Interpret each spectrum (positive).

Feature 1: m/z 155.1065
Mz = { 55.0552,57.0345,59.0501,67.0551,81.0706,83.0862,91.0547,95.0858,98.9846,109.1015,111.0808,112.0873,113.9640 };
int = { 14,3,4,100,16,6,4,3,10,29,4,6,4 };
ion = ["C4H7+","","C3H7O+ (C6H8O lost)","C5H7+ (C4H8O2 lost)","C6H9+ (C3H6O2 lost)","C6H11+ (C3H4O2 lost)","C7H7+ (C2H8O2 lost)","","","C8H13+ (CH2O2 lost)","","",""]
Annotation: Tentative composition C9H15O2+. The call may need more than this one scan. CE 27.5.

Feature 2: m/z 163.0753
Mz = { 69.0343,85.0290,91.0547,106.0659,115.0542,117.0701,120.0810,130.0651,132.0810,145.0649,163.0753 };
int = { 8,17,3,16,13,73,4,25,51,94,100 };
ion = ["C4H5O+ (C6H6O lost)","C4H5O2+ (C6H6 lost)","","","C9H7+ (CH4O2 lost)","C9H9+ (CH2O2 lost)","","","","C10H9O+ (H2O lost)","precursor"]
Annotation: Likely formula C10H10O2 ([M+H]+, ion C10H11O2+). CE 27.5.

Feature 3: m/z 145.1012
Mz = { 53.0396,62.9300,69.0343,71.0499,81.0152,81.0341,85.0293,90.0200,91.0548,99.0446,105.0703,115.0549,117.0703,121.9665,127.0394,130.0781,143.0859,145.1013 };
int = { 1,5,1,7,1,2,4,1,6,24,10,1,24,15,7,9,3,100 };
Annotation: Tentative composition C11H13+. The call may need more than this one scan. CE 27.5.

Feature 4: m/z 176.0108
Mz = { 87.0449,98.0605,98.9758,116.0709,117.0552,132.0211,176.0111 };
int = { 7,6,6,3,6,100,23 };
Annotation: Losses from the precursor: CO2 to 132.0211. Candidate ion formulas, none certain: C5H7NO4P+ 0.13. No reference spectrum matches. CE 27.5.

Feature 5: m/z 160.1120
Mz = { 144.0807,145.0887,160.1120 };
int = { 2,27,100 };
ion = ["C10H10N+ (CH4 lost)","C10H11N+•","precursor"]
Annotation: Likely formula C11H13N ([M+H]+, ion C11H14N+). CE 27.5.
Candidates for C11H15NO [M+H-H2O]+, with the chance of each: Mephedrone, CNC(C)C(=O)c1ccc(C)cc1: 15%; not listed: 85%

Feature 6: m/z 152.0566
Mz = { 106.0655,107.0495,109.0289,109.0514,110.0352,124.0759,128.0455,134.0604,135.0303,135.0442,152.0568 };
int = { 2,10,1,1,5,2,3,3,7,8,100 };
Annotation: The ion is C5H6N5O+. CE 27.5.

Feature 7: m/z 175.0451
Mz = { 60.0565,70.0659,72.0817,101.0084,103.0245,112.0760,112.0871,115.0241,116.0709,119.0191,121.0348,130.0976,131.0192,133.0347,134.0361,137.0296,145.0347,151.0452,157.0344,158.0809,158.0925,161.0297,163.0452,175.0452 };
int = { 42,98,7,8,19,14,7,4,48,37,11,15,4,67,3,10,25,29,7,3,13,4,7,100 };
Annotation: Losses from the precursor: CH2O to 145.0347, C2H2O to 133.0347. No formula scored well. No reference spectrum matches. CE 27.5.

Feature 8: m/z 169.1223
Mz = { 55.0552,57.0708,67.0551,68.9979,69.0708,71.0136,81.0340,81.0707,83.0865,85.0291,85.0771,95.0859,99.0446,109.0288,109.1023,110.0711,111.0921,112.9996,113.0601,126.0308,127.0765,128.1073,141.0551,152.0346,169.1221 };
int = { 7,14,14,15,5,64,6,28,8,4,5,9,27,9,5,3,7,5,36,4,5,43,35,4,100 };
ion = ["C4H7+","C4H9+","C5H7+","C3HO2+","C5H9+","C3H3O2+ (C7H14 lost)","C5H5O+ (C5H12O lost)","C6H9+ (C4H8O2 lost)","C6H11+ (C4H6O2 lost)","C4H5O2+ (C6H12 lost)","","C7H11+ (C3H6O2 lost)","C5H7O2+ (C5H10 lost)","","","","","","C6H9O2+ (C4H8 lost)","","","","","","precursor"]
Annotation: Tentative composition C10H17O2+. The call may need more than this one scan. CE 27.5.

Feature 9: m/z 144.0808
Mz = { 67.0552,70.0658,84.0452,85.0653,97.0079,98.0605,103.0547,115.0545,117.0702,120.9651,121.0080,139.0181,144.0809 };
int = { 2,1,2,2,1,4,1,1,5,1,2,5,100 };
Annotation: The ion is C10H10N+. CE 27.5.

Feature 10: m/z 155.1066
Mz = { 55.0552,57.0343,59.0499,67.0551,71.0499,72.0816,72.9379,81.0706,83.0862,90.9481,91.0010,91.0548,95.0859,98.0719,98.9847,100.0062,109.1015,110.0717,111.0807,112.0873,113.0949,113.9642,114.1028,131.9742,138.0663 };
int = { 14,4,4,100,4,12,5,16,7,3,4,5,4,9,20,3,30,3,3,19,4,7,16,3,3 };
ion = ["C4H7+","","","C5H7+ (C4H8O2 lost)","","","","C6H9+ (C3H6O2 lost)","C6H11+ (C3H4O2 lost)","","","C7H7+ (C2H8O2 lost)","","","","","C8H13+ (CH2O2 lost)","","","","","","","",""]
Annotation: Tentative composition C9H15O2+. The call may need more than this one scan. CE 27.5.

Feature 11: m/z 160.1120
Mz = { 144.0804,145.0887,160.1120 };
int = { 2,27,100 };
ion = ["C10H10N+ (CH4 lost)","C10H11N+•","precursor"]
Annotation: Likely formula C11H13N ([M+H]+, ion C11H14N+). CE 27.5.
Candidates for C11H15NO [M+H-H2O]+, with the chance of each: Mephedrone, CNC(C)C(=O)c1ccc(C)cc1: 15%; not listed: 85%

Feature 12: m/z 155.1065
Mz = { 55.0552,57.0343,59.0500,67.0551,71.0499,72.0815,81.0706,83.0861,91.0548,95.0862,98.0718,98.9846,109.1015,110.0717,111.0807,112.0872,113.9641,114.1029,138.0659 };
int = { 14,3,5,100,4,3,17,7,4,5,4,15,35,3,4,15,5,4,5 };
ion = ["C4H7+","","C3H7O+ (C6H8O lost)","C5H7+ (C4H8O2 lost)","","","C6H9+ (C3H6O2 lost)","C6H11+ (C3H4O2 lost)","C7H7+ (C2H8O2 lost)","C7H11+ (C2H4O2 lost)","","","C8H13+ (CH2O2 lost)","","","","","",""]
Annotation: Tentative composition C9H15O2+. The call may need more than this one scan. CE 27.5.

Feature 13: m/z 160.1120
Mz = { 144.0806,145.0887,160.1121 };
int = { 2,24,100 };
ion = ["C10H10N+ (CH4 lost)","C10H11N+•","precursor"]
Annotation: Likely formula C11H13N ([M+H]+, ion C11H14N+). CE 27.5.
Candidates for C11H15NO [M+H-H2O]+, with the chance of each: Mephedrone, CNC(C)C(=O)c1ccc(C)cc1: 15%; not listed: 85%

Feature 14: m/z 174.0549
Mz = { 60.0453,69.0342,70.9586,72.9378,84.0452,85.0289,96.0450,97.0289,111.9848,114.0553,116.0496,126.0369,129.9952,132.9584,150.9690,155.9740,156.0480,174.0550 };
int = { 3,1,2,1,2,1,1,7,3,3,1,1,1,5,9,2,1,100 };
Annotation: By mass alone: 116.0496 C8H6N+, 97.0289 C5H5O2+, 96.0450 C5H6NO+, 85.0289 C4H5O2+, 69.0342 C4H5O+. No formula scored well. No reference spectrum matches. CE 27.5.

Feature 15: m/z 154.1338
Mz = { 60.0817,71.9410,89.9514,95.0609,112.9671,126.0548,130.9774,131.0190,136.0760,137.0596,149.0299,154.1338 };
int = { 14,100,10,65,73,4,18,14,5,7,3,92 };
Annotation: Losses from the precursor: C3H9N to 95.0609. By mass alone: 95.0609 C5H7N2+. No formula scored well. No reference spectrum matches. CE 27.5.

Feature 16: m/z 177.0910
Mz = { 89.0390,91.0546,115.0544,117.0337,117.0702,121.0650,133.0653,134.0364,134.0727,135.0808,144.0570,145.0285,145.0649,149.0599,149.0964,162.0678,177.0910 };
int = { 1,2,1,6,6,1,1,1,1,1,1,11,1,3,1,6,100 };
ion = ["C7H5+ (C4H8O2 lost)","C7H7+ (C4H6O2 lost)","C9H7+ (C2H6O2 lost)","C8H5O+ (C3H8O lost)","C9H9+ (C2H4O2 lost)","C8H9O+ (C3H4O lost)","C9H9O+ (C2H4O lost)","","C9H10O+•","C9H11O+ (C2H2O lost)","","","C10H9O+ (CH4O lost)","C9H9O2+ (C2H4 lost)","C10H13O+ (CO lost)","C10H10O2+•","precursor"]
Annotation: The ion is C11H13O2+. CE 27.5.

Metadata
Study organism: Coptis chinensis
Mass spectrometer: Q Exactive
Study: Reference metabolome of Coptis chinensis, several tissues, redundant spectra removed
